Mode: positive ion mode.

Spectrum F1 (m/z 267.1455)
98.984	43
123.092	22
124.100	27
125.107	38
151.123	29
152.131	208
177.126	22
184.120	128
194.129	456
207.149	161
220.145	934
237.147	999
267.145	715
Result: Tentative composition C11H23O7+. This scan alone may not settle the call. Much of the strong signal is not assigned to this ion. It comes off at 2.4 min.

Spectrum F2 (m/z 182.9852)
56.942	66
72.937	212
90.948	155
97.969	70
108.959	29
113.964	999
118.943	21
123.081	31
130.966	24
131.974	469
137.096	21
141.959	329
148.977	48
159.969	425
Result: Likely inorganic or metal-containing ion. It comes off at 2.4 min.

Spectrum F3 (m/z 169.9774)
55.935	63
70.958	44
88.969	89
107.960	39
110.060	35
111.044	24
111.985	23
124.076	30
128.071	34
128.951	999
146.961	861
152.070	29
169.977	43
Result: Likely inorganic or metal-containing ion. It comes off at 2.4 min.

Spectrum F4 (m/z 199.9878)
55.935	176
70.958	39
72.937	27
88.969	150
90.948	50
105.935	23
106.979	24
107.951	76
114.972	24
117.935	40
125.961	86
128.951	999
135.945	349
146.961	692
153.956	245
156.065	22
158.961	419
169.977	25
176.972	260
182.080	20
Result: Likely inorganic or metal-containing ion. It comes off at 2.4 min.

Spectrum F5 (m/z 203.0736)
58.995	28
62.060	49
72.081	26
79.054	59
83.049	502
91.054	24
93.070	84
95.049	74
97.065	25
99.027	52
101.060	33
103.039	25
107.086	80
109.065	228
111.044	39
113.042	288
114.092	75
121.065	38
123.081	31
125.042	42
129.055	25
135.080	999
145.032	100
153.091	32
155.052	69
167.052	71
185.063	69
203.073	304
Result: Ranked ion formulas (unconfirmed): C9H15O3S+ (score 0.85, explains 92%). Under C9H15O3S+: fragment formulas: 185.063 C9H13O2S+, 167.052 C9H11OS+, 155.052 C8H11OS+, 145.032 C6H9O2S+, 135.080 C9H11O+, 125.042 C7H9S+, 113.042 C6H9S+, 109.065 C7H9O+, 107.086 C8H11+, 99.027 C5H7S+, 95.049 C6H7O+, 93.070 C7H9+, 83.049 C5H7O+, 79.054 C6H7+. It comes off at 2.4 min.

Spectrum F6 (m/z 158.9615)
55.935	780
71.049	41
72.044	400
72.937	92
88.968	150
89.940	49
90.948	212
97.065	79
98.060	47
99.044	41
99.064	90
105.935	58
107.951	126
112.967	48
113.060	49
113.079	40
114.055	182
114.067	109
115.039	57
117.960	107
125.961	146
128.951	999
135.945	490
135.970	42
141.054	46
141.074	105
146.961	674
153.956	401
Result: Likely inorganic or metal-containing ion. It comes off at 2.4 min.

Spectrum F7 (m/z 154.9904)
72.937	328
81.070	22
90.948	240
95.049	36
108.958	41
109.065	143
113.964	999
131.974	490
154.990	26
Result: Likely inorganic or metal-containing ion. It comes off at 2.5 min.

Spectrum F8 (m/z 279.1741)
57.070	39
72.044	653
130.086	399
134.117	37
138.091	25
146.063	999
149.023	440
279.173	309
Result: Ranked ion formulas (unconfirmed): C12H27N2O3S+ (score 0.75, explains 94%). If right, neutral C12H26N2O3S, [M+H]+. Under C12H27N2O3S+: peaks explained: 146.063 C6H12NOS+, 130.086 C6H12NO2+, 72.044 C3H6NO+. It comes off at 2.6 min.

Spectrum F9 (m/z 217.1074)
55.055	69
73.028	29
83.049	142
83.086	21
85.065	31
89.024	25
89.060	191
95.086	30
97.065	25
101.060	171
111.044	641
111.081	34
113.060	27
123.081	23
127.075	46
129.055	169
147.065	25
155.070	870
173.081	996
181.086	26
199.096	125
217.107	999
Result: [M+H]+ of C10H16O5; a weak lead is Lactone G (AA-DEG), O=C1CCCCC(=O)OCCOCCO1 or something close to it. It comes off at 2.7 min.
Candidates for C10H16O5 [M+H]+, with the chance of each: Lactone G (AA-DEG), O=C1CCCCC(=O)OCCOCCO1 0.31; none of these 0.69
Fragment ions: 217.107 precursor; 199.096 C10H15O4+; 173.081 C8H13O4+; 155.070 C8H11O3+; 129.055 C6H9O3+; 127.075 C7H11O2+; 111.044 C6H7O2+; 101.060 C5H9O2+; 89.060 C4H9O2+; 83.049 C5H7O+; 55.055 C4H7+

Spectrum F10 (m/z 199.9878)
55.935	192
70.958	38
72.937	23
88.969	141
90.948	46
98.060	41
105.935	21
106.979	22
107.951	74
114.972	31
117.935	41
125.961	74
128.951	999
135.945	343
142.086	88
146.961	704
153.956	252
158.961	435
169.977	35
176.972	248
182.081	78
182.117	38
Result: Likely inorganic or metal-containing ion. It comes off at 2.7 min.

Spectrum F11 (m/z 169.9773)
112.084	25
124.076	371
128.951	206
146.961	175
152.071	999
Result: Reads as iron adduct ion (FeC4H6N2O2+). This scan alone may not settle the call. It comes off at 2.7 min.

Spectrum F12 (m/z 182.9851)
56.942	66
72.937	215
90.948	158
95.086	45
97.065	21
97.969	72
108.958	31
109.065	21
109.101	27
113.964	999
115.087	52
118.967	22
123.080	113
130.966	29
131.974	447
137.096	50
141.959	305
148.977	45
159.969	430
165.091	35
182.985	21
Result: Likely inorganic or metal-containing ion. It comes off at 2.7 min.

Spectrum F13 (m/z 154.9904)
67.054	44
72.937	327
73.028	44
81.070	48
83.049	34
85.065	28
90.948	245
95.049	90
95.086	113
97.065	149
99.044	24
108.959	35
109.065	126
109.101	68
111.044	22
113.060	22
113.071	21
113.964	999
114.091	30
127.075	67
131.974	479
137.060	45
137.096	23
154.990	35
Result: Likely inorganic or metal-containing ion. It comes off at 2.7 min.

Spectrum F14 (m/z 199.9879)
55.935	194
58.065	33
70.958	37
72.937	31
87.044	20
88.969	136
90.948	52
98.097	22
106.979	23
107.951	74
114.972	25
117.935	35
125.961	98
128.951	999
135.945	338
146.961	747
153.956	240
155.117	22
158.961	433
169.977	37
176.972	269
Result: Likely inorganic or metal-containing ion. It comes off at 2.8 min.

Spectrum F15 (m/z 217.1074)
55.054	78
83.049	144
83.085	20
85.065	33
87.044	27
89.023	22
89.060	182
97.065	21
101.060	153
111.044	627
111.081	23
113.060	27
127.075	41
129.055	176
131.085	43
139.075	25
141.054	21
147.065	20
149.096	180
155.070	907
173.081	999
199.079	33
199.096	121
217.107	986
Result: [M+H]+ of C10H16O5; a weak lead is Lactone G (AA-DEG), O=C1CCCCC(=O)OCCOCCO1 or something close to it. It comes off at 2.8 min.
Candidates for C10H16O5 [M+H]+, with the chance of each: Lactone G (AA-DEG), O=C1CCCCC(=O)OCCOCCO1 0.31; none of these 0.69
Fragment ions: 217.107 precursor; 199.096 C10H15O4+; 173.081 C8H13O4+; 155.070 C8H11O3+; 129.055 C6H9O3+; 127.075 C7H11O2+; 111.044 C6H7O2+; 101.060 C5H9O2+; 89.060 C4H9O2+; 83.049 C5H7O+; 55.054 C4H7+

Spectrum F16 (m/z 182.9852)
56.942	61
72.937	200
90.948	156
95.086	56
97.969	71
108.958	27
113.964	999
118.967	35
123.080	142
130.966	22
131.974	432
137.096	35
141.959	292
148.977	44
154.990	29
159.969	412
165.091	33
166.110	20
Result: Likely inorganic or metal-containing ion. It comes off at 2.8 min.

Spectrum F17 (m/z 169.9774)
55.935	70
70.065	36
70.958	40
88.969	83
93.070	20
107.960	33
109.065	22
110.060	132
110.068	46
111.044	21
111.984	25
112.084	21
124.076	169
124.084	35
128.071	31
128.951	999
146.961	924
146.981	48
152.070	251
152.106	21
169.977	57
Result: Reads as iron adduct ion (FeC4H6N2O2+). It comes off at 2.8 min.

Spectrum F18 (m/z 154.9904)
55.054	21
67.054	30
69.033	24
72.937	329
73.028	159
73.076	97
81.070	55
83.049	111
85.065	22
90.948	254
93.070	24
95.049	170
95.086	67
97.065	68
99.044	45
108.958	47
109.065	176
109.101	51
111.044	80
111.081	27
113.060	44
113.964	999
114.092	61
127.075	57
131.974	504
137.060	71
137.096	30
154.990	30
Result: Likely inorganic or metal-containing ion. It comes off at 2.8 min.

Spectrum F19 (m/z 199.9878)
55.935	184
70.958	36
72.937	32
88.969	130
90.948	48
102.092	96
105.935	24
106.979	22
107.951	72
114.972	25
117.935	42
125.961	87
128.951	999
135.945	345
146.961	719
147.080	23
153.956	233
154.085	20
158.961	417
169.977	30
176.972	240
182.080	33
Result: Likely inorganic or metal-containing ion. It comes off at 2.9 min.

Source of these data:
Study organism: Cyanobacteria
Mass spectrometer: Q Exactive
Preparation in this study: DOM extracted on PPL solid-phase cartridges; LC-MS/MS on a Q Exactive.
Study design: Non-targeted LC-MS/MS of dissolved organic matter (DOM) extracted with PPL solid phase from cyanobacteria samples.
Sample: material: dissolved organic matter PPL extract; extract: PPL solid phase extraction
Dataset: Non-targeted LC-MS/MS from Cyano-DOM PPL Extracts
